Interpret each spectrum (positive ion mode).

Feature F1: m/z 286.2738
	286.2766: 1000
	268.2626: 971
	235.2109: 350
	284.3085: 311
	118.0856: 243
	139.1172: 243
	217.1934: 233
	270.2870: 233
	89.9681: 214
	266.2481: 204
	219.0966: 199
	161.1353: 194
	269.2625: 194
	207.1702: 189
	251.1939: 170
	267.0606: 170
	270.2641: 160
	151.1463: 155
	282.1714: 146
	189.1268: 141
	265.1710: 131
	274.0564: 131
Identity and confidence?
Best ion formula, uncertain: C17H36NO2+. Much of the strong signal is not assigned to this ion. RT = 5.2 min

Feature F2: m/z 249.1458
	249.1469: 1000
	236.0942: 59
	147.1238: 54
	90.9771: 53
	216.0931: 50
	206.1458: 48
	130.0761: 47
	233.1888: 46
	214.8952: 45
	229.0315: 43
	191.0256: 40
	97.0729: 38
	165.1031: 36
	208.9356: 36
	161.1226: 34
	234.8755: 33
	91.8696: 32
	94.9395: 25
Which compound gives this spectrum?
Best ion formula, uncertain: C13H22NaO3+. This ion alone may not settle the call. RT = 5.3 min

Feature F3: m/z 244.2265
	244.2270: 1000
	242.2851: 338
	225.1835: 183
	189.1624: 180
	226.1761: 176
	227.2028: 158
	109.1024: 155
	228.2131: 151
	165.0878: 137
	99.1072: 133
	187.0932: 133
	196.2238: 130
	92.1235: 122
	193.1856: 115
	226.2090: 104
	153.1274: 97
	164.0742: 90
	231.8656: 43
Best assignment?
Best ion formula, uncertain: C14H30NO2+. A better scan would help confirm this. RT = 5.5 min

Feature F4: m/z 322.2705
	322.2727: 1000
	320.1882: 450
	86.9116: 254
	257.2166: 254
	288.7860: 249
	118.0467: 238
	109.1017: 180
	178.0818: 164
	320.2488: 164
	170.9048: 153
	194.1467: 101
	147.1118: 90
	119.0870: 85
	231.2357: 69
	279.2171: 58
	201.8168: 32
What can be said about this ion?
Best ion formula, uncertain: C18H37NNaO2+. This ion alone may not settle the call. RT = 5.6 min

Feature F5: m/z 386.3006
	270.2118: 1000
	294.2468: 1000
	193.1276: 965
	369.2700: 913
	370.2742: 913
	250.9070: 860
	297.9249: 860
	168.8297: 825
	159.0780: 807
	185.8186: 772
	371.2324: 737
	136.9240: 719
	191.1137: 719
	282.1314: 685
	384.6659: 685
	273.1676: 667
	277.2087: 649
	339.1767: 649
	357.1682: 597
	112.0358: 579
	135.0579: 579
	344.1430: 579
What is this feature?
Best ion formula, uncertain: C20H40N3O4+. A better scan would help confirm this. Much of the strong signal is not assigned to this ion. RT = 5.7 min

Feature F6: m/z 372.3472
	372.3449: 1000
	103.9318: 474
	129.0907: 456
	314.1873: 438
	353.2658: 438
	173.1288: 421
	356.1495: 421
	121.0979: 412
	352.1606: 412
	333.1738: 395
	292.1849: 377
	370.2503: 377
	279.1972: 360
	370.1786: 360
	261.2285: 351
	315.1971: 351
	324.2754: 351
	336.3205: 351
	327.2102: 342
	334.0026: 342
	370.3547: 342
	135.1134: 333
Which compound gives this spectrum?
Best ion formula, uncertain: C22H46NO3+. A better scan would help confirm this. Much of the strong signal is not assigned to this ion. RT = 6.0 min

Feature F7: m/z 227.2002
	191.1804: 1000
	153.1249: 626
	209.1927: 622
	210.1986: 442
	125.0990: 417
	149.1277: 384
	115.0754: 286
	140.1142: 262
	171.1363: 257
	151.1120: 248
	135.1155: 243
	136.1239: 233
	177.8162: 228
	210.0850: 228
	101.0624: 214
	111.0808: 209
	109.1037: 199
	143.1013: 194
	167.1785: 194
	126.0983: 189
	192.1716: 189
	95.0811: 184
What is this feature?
Composition C14H27O2+; not identified further. Much of the strong signal is not assigned to this ion. RT = 6.7 min

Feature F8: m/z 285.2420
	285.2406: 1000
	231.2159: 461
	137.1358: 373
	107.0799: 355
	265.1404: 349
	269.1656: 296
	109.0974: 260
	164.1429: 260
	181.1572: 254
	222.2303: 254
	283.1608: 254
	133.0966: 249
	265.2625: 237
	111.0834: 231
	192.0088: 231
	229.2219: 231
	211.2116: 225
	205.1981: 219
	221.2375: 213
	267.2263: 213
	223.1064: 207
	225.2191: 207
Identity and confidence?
Best ion formula, uncertain: C17H33O3+. This ion alone may not settle the call. Much of the strong signal is not assigned to this ion. RT = 6.7 min

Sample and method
Species: Homo sapiens
Mass spectrometer: maXis
Preparation in this study: Skin swabs extracted in 50% ethanol, analysed by LC-MS/MS on a Bruker maXis qTOF.
Run details: material: facial skin swab; time: day 5
Dataset: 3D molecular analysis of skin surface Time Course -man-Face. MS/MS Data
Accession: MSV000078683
